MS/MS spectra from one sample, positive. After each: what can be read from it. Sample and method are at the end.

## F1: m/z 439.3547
97.1001 (rel. int. 86) [C7H13+] 107.0859 (rel. int. 161) [C8H11+] 109.1002 (rel. int. 461) [C8H13+] 123.1187 (rel. int. 123) 133.0967 (rel. int. 115) 147.1226 (rel. int. 87) 165.0937 (rel. int. 104) 175.1468 (rel. int. 137) [C13H19+] 179.1039 (rel. int. 87) 191.1777 (rel. int. 106) [C14H23+] 195.1369 (rel. int. 117) [C12H19O2+] 201.1631 (rel. int. 164) [C15H21+] 203.1784 (rel. int. 274) [C15H23+] 205.1935 (rel. int. 127) [C15H25+] 217.1997 (rel. int. 93) 227.2012 (rel. int. 292) [C14H27O2+] 228.2043 (rel. int. 100) 235.1684 (rel. int. 96) [C15H23O2+] 315.2313 (rel. int. 94) [C21H31O2+ (C9H16 lost)] 357.2789 (rel. int. 97) [C24H37O2+ (C6H10 lost)] 383.2946 (rel. int. 99) [C26H39O2+ (C4H8 lost)] 439.3570 (rel. int. 999) [C30H47O2+ (precursor)]
What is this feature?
Best ion formula, uncertain: C30H47O2+. Estimated probability 0.87. Retention time: 378 s.

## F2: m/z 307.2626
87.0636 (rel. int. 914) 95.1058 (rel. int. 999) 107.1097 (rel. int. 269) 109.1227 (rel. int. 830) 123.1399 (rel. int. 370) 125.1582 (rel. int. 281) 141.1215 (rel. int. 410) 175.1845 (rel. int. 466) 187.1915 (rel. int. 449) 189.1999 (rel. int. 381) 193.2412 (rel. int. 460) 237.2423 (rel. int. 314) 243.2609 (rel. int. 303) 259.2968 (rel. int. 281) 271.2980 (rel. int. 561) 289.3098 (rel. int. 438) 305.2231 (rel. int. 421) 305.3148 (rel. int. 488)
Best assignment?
Best ion formula, uncertain: C20H35O2+. This scan alone may not settle the call. Some main peaks are unassigned, so the spectrum may be mixed. Retention time: 455 s.

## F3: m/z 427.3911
95.0858 (rel. int. 74) [C7H11+] 109.1014 (rel. int. 141) [C8H13+] 135.1248 (rel. int. 58) 137.1350 (rel. int. 57) 149.1315 (rel. int. 154) [C11H17+] 163.1481 (rel. int. 162) [C12H19+] 179.1425 (rel. int. 54) [C12H19O+] 191.1792 (rel. int. 248) [C14H23+] 203.1788 (rel. int. 88) [C15H23+] 205.1963 (rel. int. 213) [C15H25+] 206.2006 (rel. int. 57) 207.1731 (rel. int. 87) [C14H23O+] 208.1749 (rel. int. 78) 215.1770 (rel. int. 58) [C16H23+] 217.1961 (rel. int. 63) [C16H25+] 218.1995 (rel. int. 80) 219.2109 (rel. int. 279) [C16H27+] 220.2108 (rel. int. 68) 371.3278 (rel. int. 72) [C26H43O+ (C4H8 lost)] 409.3831 (rel. int. 368) [C30H49+ (H2O lost)] 410.3823 (rel. int. 149) 427.3934 (rel. int. 999) [C30H51O+ (precursor)]
Best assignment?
C30H51O+; most likely C30H50O as [M+H]+. No structure assigned. Likely class: Prenol lipids. Estimated probability 0.83. Retention time: 474 s.

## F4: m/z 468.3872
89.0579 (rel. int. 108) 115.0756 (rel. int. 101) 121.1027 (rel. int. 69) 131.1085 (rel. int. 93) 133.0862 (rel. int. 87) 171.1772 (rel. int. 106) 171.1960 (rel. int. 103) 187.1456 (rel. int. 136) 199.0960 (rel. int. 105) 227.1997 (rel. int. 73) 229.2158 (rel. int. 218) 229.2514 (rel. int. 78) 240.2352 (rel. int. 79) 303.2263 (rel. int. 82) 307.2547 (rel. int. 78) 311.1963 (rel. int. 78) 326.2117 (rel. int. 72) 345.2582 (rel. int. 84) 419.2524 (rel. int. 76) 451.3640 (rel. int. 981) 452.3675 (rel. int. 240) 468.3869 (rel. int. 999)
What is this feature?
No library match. Formula: undetermined. Losses from the precursor: NH3 to 451.3640. Fragments with one fitting formula: 121.1027 C9H13+, 89.0579 C4H9O2+. Retention time: 374 s.

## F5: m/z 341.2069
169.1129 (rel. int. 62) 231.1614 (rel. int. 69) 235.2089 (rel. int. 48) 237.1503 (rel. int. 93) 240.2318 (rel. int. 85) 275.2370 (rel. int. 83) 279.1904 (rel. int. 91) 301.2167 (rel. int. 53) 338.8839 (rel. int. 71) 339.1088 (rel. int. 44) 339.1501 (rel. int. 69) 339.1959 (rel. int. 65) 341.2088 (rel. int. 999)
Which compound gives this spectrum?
Best ion formula, uncertain: C20H30NaO3+. Another ion of the same compound would help confirm this. Retention time: 360 s.

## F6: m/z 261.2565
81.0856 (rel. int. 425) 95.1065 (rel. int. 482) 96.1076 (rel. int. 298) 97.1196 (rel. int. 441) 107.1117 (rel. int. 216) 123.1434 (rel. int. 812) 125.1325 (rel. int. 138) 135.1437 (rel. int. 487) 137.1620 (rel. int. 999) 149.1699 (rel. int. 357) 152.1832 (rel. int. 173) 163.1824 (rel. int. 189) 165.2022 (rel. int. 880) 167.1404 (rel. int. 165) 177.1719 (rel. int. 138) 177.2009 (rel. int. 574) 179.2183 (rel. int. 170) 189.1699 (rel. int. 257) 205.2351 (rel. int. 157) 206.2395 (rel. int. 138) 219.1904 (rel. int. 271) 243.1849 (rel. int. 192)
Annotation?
The ion is C19H33+. This scan alone may not settle the call. Some main peaks are unassigned, so the spectrum may be mixed. Retention time: 455 s.

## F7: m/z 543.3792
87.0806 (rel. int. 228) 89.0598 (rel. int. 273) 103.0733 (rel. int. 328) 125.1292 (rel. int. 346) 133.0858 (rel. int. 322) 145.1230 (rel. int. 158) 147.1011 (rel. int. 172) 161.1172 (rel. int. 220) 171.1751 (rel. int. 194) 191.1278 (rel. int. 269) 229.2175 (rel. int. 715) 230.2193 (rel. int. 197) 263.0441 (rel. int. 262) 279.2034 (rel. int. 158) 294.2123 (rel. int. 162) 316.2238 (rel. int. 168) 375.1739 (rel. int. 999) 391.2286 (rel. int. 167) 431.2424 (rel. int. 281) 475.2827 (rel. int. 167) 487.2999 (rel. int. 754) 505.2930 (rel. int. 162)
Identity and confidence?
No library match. Formula: undetermined. Fragments with one fitting formula: 89.0598 C4H9O2+. Possible markers: 89.0598 (polyethylene glycol unit). Retention time: 441 s.

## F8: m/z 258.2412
118.0618 (rel. int. 11) 177.1613 (rel. int. 39) 189.1598 (rel. int. 18) 203.1943 (rel. int. 68) 212.2373 (rel. int. 57) [C14H30N+ (CH2O2 lost)] 217.1951 (rel. int. 39) 230.2460 (rel. int. 462) [C14H32NO+ (CO lost)] 230.9231 (rel. int. 15) 231.2512 (rel. int. 55) 240.2284 (rel. int. 107) 258.2431 (rel. int. 999) [C15H32NO2+ (precursor)]
Identity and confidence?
Best ion formula, uncertain: C15H32NO2+. This scan alone may not settle the call. Estimated probability 0.73. Retention time: 358 s.

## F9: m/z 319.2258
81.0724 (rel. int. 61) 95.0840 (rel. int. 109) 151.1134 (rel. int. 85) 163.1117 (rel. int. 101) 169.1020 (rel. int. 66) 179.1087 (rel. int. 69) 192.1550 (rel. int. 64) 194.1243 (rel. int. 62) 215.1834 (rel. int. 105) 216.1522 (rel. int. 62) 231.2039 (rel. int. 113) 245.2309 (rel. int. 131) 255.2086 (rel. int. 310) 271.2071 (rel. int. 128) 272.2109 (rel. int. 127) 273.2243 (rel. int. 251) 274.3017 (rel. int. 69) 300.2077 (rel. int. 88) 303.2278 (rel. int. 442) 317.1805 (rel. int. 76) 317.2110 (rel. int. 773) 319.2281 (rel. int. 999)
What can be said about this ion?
The ion is C20H31O3+. Retention time: 355 s.

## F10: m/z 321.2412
105.0657 (rel. int. 72) 123.1187 (rel. int. 87) 125.1397 (rel. int. 97) 134.0955 (rel. int. 101) 149.1304 (rel. int. 148) [C11H17+ (C9H16O3 lost)] 151.1149 (rel. int. 81) 167.1055 (rel. int. 69) [C10H15O2+ (C10H18O lost)] 187.1476 (rel. int. 88) [C14H19+ (C6H14O3 lost)] 194.1292 (rel. int. 107) 201.1667 (rel. int. 101) 202.1661 (rel. int. 116) 216.1832 (rel. int. 75) 255.2197 (rel. int. 82) 257.2284 (rel. int. 407) [C19H29+ (CH2O2 + H2O lost)] 258.2343 (rel. int. 82) 273.2265 (rel. int. 145) 274.2245 (rel. int. 79) 275.2374 (rel. int. 609) [C19H31O+ (CH2O2 lost)] 303.2309 (rel. int. 999) [C20H31O2+ (H2O lost)] 304.2279 (rel. int. 143) 319.2244 (rel. int. 73) 321.2437 (rel. int. 269) [C20H33O3+ (precursor)]
Annotation?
C20H33O3+; most likely C20H32O3 as [M+H]+. No structure assigned. Estimated probability 0.75. Retention time: 374 s.

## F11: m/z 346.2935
212.2389 (rel. int. 35) 240.2321 (rel. int. 999) [C15H30NO+ (C4H10O3 lost)] 241.2355 (rel. int. 107) 254.2456 (rel. int. 45) [C16H32NO+ (C3H8O3 lost)] 318.3009 (rel. int. 70) [C18H40NO3+ (CO lost)] 319.3067 (rel. int. 22) 346.2951 (rel. int. 371) [C19H40NO4+ (precursor)]
Annotation?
C19H40NO4+; most likely C19H39NO4 as [M+H]+. No structure assigned. Estimated probability 0.82. Retention time: 362 s.
Possible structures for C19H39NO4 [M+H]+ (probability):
  CCCCCCCCCCCCN(C=O)CCOCCOCCO (in silico), p=0.15
  something else, p=0.85

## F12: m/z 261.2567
81.0701 (rel. int. 213) [C6H9+ (C13H24 lost)] 95.0861 (rel. int. 288) [C7H11+ (C12H22 lost)] 95.1071 (rel. int. 153) 107.0855 (rel. int. 142) [C8H11+ (C11H22 lost)] 109.1033 (rel. int. 862) 121.1003 (rel. int. 153) [C9H13+ (C10H20 lost)] 123.1166 (rel. int. 755) [C9H15+ (C10H18 lost)] 125.1355 (rel. int. 226) 135.1181 (rel. int. 313) [C10H15+ (C9H18 lost)] 137.1338 (rel. int. 206) [C10H17+ (C9H16 lost)] 139.1471 (rel. int. 254) [C10H19+ (C9H14 lost)] 149.1336 (rel. int. 323) [C11H17+ (C8H16 lost)] 151.1514 (rel. int. 371) 165.1570 (rel. int. 213) 177.1674 (rel. int. 269) 179.1788 (rel. int. 376) [C13H23+ (C6H10 lost)] 184.0997 (rel. int. 131) 191.1798 (rel. int. 424) [C14H23+ (C5H10 lost)] 192.1882 (rel. int. 152) 205.1950 (rel. int. 470) [C15H25+ (C4H8 lost)] 207.1363 (rel. int. 137) 261.2556 (rel. int. 999) [C19H33+ (precursor)]
Annotation?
The ion is C19H33+. Estimated probability 1.00. Retention time: 457 s.

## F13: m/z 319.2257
107.0844 (rel. int. 98) [C8H11+] 147.1152 (rel. int. 167) [C11H15+ (C9H16O3 lost)] 163.1132 (rel. int. 107) [C11H15O+ (C9H16O2 lost)] 171.1166 (rel. int. 198) [C13H15+ (C7H16O3 lost)] 173.1313 (rel. int. 118) [C13H17+ (C7H14O3 lost)] 183.0792 (rel. int. 124) 187.1111 (rel. int. 105) [C13H15O+ (C7H16O2 lost)] 203.1786 (rel. int. 112) [C15H23+ (C5H8O3 lost)] 217.1666 (rel. int. 161) 228.1463 (rel. int. 119) 233.1303 (rel. int. 118) 238.0671 (rel. int. 95) 243.2082 (rel. int. 96) [C18H27+ (C2H4O3 lost)] 244.2147 (rel. int. 102) 247.2354 (rel. int. 117) 255.2088 (rel. int. 625) [C19H27+ (CH2O2 + H2O lost)] 257.2264 (rel. int. 101) [C19H29+ (CH2O3 lost)] 273.2196 (rel. int. 820) [C19H29O+ (CH2O2 lost)] 285.2206 (rel. int. 96) 301.2106 (rel. int. 405) 302.2162 (rel. int. 209) 319.2291 (rel. int. 999) [C20H31O3+ (precursor)]
Best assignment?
C20H31O3+; most likely C20H30O3 as [M+H]+. No structure assigned. Estimated probability 0.73. Retention time: 369 s.

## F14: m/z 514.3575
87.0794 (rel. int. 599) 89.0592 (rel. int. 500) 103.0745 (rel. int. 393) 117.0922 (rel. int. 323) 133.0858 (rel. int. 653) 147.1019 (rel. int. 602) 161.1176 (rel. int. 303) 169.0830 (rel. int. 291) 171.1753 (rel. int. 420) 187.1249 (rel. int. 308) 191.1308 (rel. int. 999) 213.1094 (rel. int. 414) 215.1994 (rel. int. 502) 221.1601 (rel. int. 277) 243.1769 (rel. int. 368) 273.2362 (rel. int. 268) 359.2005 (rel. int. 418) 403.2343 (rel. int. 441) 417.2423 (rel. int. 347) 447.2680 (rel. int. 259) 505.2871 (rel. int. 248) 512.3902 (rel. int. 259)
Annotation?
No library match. Formula: undetermined. Fragments with one fitting formula: 89.0592 C4H9O2+. Possible markers: 89.0592 (polyethylene glycol unit). Retention time: 426 s.

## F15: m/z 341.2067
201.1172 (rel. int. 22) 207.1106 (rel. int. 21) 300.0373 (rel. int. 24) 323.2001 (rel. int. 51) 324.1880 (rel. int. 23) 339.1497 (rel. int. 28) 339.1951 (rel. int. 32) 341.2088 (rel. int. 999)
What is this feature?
The ion is C20H30NaO3+. Another ion of the same compound would help confirm this. Retention time: 350 s.

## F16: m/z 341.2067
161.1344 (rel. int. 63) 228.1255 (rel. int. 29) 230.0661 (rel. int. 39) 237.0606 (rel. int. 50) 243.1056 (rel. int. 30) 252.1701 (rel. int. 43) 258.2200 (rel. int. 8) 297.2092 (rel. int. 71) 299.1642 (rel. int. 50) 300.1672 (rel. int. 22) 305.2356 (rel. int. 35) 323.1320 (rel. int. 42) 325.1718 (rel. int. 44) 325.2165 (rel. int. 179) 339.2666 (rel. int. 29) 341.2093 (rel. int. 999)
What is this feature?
The ion is C20H30NaO3+. Another ion of the same compound would help confirm this. Retention time: 369 s.

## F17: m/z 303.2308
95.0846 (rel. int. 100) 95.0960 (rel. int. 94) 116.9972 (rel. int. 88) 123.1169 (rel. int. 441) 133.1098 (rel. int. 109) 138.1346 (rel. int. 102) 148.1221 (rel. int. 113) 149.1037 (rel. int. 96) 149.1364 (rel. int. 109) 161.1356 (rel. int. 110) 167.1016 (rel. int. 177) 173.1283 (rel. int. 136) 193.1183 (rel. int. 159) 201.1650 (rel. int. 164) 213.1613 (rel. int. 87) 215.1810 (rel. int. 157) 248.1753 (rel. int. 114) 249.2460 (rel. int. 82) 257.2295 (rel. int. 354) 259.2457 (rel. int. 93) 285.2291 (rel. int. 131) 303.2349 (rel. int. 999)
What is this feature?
The ion is C20H31O2+. Retention time: 423 s.

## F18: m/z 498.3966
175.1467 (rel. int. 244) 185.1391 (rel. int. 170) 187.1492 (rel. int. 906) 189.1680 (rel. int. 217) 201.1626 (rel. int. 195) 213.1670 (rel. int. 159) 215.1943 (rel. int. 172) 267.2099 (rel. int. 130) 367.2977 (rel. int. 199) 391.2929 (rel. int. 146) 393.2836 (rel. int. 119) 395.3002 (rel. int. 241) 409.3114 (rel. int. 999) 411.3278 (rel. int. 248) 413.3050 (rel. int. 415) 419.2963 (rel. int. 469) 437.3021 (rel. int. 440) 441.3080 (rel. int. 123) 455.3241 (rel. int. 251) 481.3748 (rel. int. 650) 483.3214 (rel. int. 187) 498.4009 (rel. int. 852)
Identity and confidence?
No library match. Formula candidates: C29H56NO3S+, score 0.19. Retention time: 354 s.

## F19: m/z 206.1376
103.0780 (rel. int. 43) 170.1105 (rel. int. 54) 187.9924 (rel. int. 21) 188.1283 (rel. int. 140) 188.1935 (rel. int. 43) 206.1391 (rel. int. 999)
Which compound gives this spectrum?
Best ion formula, uncertain: C9H20NO4+. Retention time: 469 s.

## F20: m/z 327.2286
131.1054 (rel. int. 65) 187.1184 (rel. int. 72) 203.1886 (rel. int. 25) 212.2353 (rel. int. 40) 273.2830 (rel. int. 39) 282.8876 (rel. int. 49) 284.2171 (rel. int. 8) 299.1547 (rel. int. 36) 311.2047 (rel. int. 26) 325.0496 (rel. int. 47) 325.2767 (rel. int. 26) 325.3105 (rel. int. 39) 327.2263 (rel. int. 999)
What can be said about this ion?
Best ion formula, uncertain: C20H32NaO2+. Another ion of the same compound would help confirm this. Retention time: 442 s.

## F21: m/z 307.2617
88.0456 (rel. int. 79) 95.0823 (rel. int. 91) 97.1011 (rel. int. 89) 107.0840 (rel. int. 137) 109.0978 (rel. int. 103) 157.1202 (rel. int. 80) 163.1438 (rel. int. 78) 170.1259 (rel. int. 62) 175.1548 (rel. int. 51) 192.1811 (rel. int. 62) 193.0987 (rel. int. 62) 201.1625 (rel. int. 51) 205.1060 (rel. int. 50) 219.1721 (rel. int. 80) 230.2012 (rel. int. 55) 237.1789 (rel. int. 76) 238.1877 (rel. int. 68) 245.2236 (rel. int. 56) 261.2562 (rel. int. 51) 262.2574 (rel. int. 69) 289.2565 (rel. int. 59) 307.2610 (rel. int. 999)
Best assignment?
Best ion formula, uncertain: C20H35O2+. Retention time: 459 s.

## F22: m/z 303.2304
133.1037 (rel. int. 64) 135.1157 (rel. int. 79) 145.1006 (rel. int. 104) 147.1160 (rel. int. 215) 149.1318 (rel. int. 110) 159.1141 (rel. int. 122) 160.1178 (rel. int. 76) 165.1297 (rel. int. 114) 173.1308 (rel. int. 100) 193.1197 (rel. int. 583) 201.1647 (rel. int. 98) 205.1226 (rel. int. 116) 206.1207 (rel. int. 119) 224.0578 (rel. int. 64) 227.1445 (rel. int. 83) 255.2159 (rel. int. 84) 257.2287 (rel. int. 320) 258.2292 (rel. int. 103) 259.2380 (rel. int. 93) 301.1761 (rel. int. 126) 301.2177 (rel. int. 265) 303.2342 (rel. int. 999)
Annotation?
Best ion formula, uncertain: C20H31O2+. Retention time: 350 s.

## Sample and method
Mass spectrometer: maXis
Run details: run type: blank
Title: skin swabs
Keywords: skin swabs, lesions
Repository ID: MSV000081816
